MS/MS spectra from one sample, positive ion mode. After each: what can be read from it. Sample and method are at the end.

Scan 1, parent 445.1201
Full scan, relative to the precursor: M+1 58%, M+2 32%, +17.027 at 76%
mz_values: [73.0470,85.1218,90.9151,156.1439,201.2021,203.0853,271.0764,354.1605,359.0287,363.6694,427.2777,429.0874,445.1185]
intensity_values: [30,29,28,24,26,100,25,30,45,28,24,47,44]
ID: Likely siloxane background ion. A better scan would help confirm this. Confidence 0.93. Eluted at 28.2 min. CE 21.

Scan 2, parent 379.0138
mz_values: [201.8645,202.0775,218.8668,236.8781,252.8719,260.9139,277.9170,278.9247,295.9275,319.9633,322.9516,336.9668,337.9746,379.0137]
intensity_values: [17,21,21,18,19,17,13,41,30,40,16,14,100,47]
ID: Likely inorganic or metal-containing ion. Confidence 0.80. Eluted at 28.3 min. CE 21.

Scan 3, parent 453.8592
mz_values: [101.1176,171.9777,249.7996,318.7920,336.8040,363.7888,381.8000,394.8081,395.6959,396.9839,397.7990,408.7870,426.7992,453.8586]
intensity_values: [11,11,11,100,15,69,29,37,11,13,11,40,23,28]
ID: Likely inorganic or metal-containing ion. Confidence 0.80. Eluted at 28.1 min. CE 21.

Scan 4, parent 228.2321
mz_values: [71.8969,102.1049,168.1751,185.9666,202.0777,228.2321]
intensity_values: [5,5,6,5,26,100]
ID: Ion formula probably C14H30NO+. Eluted at 28.3 min. CE 21.

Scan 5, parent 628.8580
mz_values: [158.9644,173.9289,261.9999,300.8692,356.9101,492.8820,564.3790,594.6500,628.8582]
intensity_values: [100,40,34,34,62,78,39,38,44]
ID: Likely inorganic or metal-containing ion. Confidence 0.65. Eluted at 27.9 min. CE 21.

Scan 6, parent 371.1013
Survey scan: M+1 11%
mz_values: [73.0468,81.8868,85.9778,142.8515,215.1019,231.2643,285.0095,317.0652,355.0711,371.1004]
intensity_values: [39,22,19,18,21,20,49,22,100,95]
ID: Likely siloxane background ion. A better scan would help confirm this. Confidence 0.93. Eluted at 28.4 min. CE 21.

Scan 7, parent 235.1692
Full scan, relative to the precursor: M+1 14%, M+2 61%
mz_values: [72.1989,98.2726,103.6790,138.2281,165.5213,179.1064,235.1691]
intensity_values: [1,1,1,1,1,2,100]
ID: Composition C15H23O2+; not identified further. A better scan would help confirm this. Eluted at 28.0 min. CE 21.

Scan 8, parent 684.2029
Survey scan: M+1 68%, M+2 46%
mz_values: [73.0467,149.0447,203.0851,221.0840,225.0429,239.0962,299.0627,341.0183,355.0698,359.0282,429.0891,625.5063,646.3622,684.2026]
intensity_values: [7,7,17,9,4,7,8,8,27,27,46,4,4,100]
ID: Likely siloxane background ion. Confidence 0.95. Eluted at 28.0 min. CE 21.

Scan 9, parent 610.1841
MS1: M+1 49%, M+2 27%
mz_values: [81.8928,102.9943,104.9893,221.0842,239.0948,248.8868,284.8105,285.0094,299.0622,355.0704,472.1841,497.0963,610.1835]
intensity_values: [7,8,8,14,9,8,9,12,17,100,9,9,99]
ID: Likely siloxane background ion. A better scan would help confirm this. Confidence 0.93. Eluted at 28.2 min. CE 21.

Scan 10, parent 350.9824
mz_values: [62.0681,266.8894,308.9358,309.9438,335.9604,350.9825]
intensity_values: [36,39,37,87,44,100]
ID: Likely inorganic or metal-containing ion. Confidence 0.65. Eluted at 28.0 min. CE 21.

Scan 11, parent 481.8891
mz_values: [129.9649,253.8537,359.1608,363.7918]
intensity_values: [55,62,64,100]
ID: Likely inorganic or metal-containing ion. Confidence 0.65. Eluted at 28.3 min. CE 21.

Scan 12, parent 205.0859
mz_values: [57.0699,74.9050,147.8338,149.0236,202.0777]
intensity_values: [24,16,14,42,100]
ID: Ion formula probably C12H13O3+. Eluted at 28.3 min. CE 21.

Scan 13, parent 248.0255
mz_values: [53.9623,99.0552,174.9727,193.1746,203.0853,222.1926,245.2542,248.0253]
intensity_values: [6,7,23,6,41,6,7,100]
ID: Ion formula probably C8H11ClN3O2S+. A better scan would help confirm this. Eluted at 28.0 min. CE 21.

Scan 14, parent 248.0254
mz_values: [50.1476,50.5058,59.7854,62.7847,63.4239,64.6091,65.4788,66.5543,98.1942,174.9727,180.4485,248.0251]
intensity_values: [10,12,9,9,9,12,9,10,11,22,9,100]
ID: Ion formula probably C8H11ClN3O2S+. A better scan would help confirm this. Eluted at 28.2 min. CE 21.

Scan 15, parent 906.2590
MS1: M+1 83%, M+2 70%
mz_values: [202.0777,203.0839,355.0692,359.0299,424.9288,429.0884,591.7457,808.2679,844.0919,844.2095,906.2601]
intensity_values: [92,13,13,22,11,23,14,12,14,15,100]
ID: Likely siloxane background ion. A better scan would help confirm this. Confidence 0.93. Eluted at 28.1 min. CE 21.

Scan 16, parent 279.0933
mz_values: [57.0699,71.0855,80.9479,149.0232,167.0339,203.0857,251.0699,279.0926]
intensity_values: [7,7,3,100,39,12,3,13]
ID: Ion formula probably C18H16OP+. This spectrum alone may not be enough to confirm it. Much of the strong signal is not assigned to this ion. The spectrum may be mixed. Eluted at 28.0 min. CE 21.

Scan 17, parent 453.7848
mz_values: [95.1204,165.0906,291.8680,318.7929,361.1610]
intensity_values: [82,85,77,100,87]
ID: Likely inorganic or metal-containing ion. A better scan would help confirm this. Confidence 0.78. Eluted at 28.0 min. CE 21.

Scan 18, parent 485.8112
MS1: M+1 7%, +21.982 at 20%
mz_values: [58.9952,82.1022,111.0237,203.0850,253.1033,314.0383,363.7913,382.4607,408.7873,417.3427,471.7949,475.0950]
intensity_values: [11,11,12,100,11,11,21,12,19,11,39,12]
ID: Likely inorganic or metal-containing ion. Confidence 0.80. Eluted at 28.3 min. CE 21.

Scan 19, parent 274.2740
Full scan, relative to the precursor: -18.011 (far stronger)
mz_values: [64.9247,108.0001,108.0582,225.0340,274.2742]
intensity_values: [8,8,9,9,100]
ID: Ion formula probably C16H36NO2+. Eluted at 27.9 min. CE 21.

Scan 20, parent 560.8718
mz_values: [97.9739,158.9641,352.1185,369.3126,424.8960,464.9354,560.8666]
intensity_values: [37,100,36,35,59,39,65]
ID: Likely inorganic or metal-containing ion. Confidence 0.65. Eluted at 28.0 min. CE 21.

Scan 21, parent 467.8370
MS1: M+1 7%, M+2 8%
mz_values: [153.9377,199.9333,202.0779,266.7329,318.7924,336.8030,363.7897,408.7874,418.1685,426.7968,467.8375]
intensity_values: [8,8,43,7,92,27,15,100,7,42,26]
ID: Likely inorganic or metal-containing ion. Confidence 0.80. Eluted at 28.2 min. CE 21.

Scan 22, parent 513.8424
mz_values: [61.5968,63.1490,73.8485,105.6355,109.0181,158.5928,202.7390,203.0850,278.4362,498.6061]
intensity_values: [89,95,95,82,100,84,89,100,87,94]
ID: Likely inorganic or metal-containing ion. A better scan would help confirm this. Confidence 0.78. Eluted at 28.0 min. CE 21.

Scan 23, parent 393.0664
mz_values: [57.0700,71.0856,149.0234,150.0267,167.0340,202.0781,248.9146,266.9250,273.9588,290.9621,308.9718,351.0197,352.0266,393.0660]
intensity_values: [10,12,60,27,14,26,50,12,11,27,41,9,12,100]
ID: No confident match or formula. The spectrum may be mixed. Eluted at 28.1 min. CE 21.

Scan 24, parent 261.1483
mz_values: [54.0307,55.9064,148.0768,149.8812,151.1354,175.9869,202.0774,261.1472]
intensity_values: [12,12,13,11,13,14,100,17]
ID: Composition C16H21O3+; not identified further. Another ion of the same compound would help confirm this. Much of the strong signal is not assigned to this ion. Eluted at 28.0 min. CE 21.

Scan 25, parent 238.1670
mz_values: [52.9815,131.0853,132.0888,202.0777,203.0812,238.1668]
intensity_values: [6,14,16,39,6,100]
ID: Composition C18H21+; not identified further. What was isolated is the M+1 isotope of that ion. Eluted at 28.0 min. CE 21.

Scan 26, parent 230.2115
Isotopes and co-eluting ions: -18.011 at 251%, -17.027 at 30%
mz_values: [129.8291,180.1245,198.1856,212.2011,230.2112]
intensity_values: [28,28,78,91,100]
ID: Ion C13H28NO2+, likely [M+H]+ of C13H27NO2; structure open. Confidence 0.75. Eluted at 28.4 min. CE 21.
Annotated peaks: 198.1856 = C12H24NO+ (CH4O lost); 212.2011 = C13H26NO+ (H2O lost); 230.2112 = C13H28NO2+ precursor

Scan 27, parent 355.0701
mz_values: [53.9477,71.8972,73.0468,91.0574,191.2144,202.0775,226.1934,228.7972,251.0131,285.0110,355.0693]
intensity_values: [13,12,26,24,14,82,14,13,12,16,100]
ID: Likely siloxane background ion. Confidence 0.95. Eluted at 28.0 min. CE 21.

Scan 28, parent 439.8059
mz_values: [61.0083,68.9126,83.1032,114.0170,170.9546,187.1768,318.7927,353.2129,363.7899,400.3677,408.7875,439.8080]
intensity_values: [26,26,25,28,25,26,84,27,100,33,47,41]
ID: Likely inorganic or metal-containing ion. A better scan would help confirm this. Confidence 0.78. Eluted at 28.2 min. CE 21.

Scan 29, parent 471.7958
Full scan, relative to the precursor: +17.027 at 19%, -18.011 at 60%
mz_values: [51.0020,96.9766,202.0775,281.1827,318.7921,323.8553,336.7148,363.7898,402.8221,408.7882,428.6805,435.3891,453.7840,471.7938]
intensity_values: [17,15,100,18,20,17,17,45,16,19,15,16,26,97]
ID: Likely inorganic or metal-containing ion. Confidence 0.65. Eluted at 28.3 min. CE 21.

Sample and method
Species: Homo sapiens; human cytomegalovirus
MS platform: Thermo Orbitrap Exploris 240
Study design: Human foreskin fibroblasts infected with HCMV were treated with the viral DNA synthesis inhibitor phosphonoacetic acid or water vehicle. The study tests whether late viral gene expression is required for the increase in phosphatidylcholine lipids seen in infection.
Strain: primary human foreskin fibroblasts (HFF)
Material: cultured primary fibroblast cells
Time: 72 hours post infection
Method: positive mode, reversed phase C18
Treatment: HCMV infection with vehicle (water)
Project: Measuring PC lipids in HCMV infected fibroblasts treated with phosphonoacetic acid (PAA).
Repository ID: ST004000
